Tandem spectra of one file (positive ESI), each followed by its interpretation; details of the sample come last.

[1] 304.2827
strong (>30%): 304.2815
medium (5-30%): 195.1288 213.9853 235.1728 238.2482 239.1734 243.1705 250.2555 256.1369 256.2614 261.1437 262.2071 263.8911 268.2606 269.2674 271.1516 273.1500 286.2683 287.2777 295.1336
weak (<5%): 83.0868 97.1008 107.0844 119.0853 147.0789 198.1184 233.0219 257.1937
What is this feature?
Tentative composition C17H38NO3+. Elutes at 6.2 min.

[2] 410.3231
strong (>30%): 357.2769 [C24H37O2+ loss of 2 H2O + NH3]
medium (5-30%): 119.0847 [C9H11+] 128.0642 129.0710 135.1146 [C10H15+] 145.0979 147.1218 163.1481 177.1310 181.1231 195.1341 201.1644 216.1792 225.1602 [C17H21+] 245.1290 257.1828 283.9600 341.2419 353.2579 355.2583 358.2820 359.2799 373.2743 387.7756 393.2888 408.2091 408.2730 410.3226 [C24H44NO4+ (precursor)]
What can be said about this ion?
Tentative composition C24H44NO4+. Likely class: Steroids and steroid derivatives. Elutes at 6.1 min.
Ranked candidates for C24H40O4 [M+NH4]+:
  ChenoDeoxyCholic acid, CC(CCC(=O)O)C1CCC2C3C(O)CC4CC(O)CCC4(C)C3CCC12C: 7%
  Hyodeoxycholic acid, CC(CCC(=O)O)C1CCC2C3CC(O)C4CC(O)CCC4(C)C3CCC12C: 5%
  not listed: 88%

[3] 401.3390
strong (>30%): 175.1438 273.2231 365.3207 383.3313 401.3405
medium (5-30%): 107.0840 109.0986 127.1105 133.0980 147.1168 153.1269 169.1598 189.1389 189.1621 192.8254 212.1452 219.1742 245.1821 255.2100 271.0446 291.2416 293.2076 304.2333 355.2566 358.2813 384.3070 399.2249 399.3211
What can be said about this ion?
Ion C27H45O2+, likely [M+H]+ of C27H44O2; structure open. Elutes at 6.4 min.

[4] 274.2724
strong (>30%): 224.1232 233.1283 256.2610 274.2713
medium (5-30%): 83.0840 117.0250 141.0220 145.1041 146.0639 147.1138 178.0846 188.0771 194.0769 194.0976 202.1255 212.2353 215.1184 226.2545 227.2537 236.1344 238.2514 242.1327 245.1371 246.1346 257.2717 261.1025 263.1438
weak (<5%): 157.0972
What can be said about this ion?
Tentative composition C16H36NO2+. Elutes at 6.2 min.

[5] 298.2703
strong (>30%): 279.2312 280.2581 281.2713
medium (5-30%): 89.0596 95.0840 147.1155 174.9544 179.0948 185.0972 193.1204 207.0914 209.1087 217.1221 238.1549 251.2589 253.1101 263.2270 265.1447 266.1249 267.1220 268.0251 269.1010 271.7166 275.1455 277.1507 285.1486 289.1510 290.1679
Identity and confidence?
The ion is C18H36NO2+. A better scan would help confirm this. Much of the strong signal is not assigned to this ion. Elutes at 6.4 min.

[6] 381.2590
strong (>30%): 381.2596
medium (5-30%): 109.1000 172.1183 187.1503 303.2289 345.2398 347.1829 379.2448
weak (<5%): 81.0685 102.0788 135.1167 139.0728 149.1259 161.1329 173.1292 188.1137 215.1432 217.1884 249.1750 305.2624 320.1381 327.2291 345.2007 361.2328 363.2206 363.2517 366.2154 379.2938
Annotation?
Tentative composition C22H37O5+. A better scan would help confirm this. Elutes at 6.4 min.

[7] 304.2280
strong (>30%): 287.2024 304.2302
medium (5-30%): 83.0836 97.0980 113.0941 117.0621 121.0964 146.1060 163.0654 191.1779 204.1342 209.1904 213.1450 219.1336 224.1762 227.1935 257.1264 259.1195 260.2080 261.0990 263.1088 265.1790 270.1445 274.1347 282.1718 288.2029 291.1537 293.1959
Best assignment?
Tentative composition C19H30NO2+. A better scan would help confirm this. Elutes at 6.2 min.

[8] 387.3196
strong (>30%): 115.0846 [C5H11N2O+] 369.3096 [C21H41N2O3+ loss of H2O] 387.3202 [C21H43N2O4+ (precursor)]
medium (5-30%): 116.0706 [C5H10NO2+] 293.2139 351.2954 [C21H39N2O2+ loss of 2 H2O] 355.2578 370.3121 371.2578 373.2697 385.3140
weak (<5%): 119.0873 121.0981 133.0981 145.0977 147.1159 [C11H15+] 159.1139 [C12H15+] 215.1762 227.1768 309.2539 325.2515 327.2673 331.1287 337.2476 352.2875 353.2486 367.2365 385.2552
What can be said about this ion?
Ion C21H43N2O4+, likely [M+H]+ of C21H42N2O4; structure open. Elutes at 6.3 min.
Ranked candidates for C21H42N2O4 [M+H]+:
  3-hydroxyhexadecanoyl ornithine, CCCCCCCCCCCCCC(O)CC(=O)NC(CCCN)C(=O)O: 18%
  not listed: 82%

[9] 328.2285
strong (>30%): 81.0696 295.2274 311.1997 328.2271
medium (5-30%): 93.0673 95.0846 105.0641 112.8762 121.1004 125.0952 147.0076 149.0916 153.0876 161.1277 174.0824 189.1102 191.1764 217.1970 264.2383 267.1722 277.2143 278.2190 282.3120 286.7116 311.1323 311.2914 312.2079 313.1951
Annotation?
Mass differences fit NH3 to 311.1997. By mass alone: 121.1004 C9H13+, 105.0641 C3H9N2O2+, 95.0846 C7H11+, 81.0696 C6H9+. Formula candidates: C21H30NO2+, score 0.40; C18H34NO2S+, score 0.26. Elutes at 6.1 min.

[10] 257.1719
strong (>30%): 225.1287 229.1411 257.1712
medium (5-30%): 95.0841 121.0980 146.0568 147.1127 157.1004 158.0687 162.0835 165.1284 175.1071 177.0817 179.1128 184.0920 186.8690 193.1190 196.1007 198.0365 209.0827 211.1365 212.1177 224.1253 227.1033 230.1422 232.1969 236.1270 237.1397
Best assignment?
Tentative composition C14H25O4+. A better scan would help confirm this. Elutes at 6.2 min.

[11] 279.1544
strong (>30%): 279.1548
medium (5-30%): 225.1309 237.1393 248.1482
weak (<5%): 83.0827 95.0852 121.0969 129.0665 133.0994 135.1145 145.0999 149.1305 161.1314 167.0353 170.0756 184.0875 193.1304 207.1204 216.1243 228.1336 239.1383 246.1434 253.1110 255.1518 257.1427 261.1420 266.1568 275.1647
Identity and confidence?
The ion is C14H24NaO4+. This ion alone may not settle the call. Elutes at 6.2 min.

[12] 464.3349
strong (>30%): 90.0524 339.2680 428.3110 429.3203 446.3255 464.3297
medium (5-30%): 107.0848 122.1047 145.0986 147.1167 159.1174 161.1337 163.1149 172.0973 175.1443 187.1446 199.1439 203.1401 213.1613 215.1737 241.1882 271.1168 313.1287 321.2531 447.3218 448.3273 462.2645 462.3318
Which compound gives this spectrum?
The ion is C27H46NO5+. Elutes at 6.1 min.

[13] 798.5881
strong (>30%): 373.2709 [C24H37O3+] 391.2805 [C24H39O4+] 407.2393 [C23H35O6+] 408.3098 [C24H42NO4+] 413.2639 [C26H37O4+]
medium (5-30%): 143.1187 149.1328 309.2532 [C23H33+] 333.2094 338.1040 355.2562 356.2637 374.2774 381.2587 [C22H37O5+] 387.2449 389.2704 392.2890 [C27H38NO+] 393.2929 408.2436 409.2553 [C23H37O6+] 410.2523 [C22H36NO6+] 411.2524 413.1935 [C24H29O6+] 414.2737 [C29H36NO+] 437.1861 696.4678 795.4120 795.5002
Annotation?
Tentatively 12-Ketolithocholic acid, CC(CCC(=O)O)C1CCC2C3CCC4CC(O)CCC4(C)C3CC(=O)C12C or a related isomer (C24H38O4, [2M+NH4]+). This ion alone may not settle the call. Elutes at 6.3 min.

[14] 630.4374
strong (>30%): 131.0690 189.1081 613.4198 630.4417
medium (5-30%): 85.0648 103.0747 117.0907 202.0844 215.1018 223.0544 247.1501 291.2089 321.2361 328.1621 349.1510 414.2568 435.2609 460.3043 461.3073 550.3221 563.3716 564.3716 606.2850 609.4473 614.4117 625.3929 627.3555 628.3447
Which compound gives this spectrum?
By mass alone: 117.0907 C6H13O2+, 85.0648 C5H9O+. Elutes at 6.2 min.

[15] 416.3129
strong (>30%): 119.0843 [C9H11+] 357.2773 [C24H37O2+ loss of C2H5NO] 358.2788
medium (5-30%): 120.0870 135.0788 [C9H11O+] 135.1144 [C10H15+] 147.1125 161.1299 [C12H17+] 175.1446 215.1784 [C16H23+] 221.1525 [C14H21O2+] 247.1654 [C16H23O2+] 339.2666 [C24H35O+ loss of C2H7NO2] 359.2823 375.2896 414.3279 416.3125 [C26H42NO3+ (precursor)]
weak (<5%): 81.0689 [C6H9+] 149.1325 163.1451 181.1209 189.1617 193.1197 201.1609 229.1928 [C17H25+] 243.2083 393.2986 414.2605
Annotation?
The ion is C26H42NO3+. A better scan would help confirm this. Elutes at 6.1 min.

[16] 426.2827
strong (>30%): 279.2284 [C18H31O2+]
medium (5-30%): 81.0699 [C6H9+] 95.0851 [C7H11+] 130.0655 137.1335 145.0991 [C11H13+] 148.0570 151.1465 [C11H19+] 173.1265 177.1231 185.1278 209.1532 [C13H21O2+] 223.1668 [C14H23O2+] 280.2312 345.2360 [C22H33O3+ loss of CH7NO3] 357.2801 373.2679 389.2636 405.7280 407.2709 409.2892 424.2607
weak (<5%): 163.1105 [C11H15O+] 187.1491 203.0968 207.1352 [C13H19O2+] 261.2244 355.2520
What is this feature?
Tentative composition C23H40NO6+. Elutes at 6.2 min.

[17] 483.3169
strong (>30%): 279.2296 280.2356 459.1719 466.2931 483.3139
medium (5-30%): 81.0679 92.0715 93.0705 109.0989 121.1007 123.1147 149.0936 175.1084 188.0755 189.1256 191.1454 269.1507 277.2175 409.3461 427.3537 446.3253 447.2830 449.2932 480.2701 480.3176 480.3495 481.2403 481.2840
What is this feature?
By mass alone: 121.1007 C9H13+. Elutes at 6.2 min.

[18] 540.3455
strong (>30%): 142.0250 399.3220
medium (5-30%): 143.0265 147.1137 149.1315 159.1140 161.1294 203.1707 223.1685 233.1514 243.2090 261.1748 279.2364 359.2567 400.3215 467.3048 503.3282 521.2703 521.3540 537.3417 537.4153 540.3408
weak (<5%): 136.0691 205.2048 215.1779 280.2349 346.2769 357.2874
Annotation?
Mass differences fit C2H8NO4P to 399.3220. By mass alone: 149.1315 C11H17+. Elutes at 6.2 min.

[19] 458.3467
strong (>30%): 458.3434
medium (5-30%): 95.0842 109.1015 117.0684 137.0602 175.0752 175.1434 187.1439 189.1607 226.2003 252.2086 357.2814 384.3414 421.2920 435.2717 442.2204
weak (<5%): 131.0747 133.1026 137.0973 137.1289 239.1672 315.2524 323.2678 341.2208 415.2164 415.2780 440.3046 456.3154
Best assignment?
The ion is C25H48NO6+. A better scan would help confirm this. Elutes at 6.3 min.

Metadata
Species: Mus musculus
Mass spectrometer: maXis
Preparation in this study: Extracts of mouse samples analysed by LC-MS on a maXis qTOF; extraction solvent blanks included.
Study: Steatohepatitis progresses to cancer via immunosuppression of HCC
Tags: HCC, NAFLD, NASH
Repository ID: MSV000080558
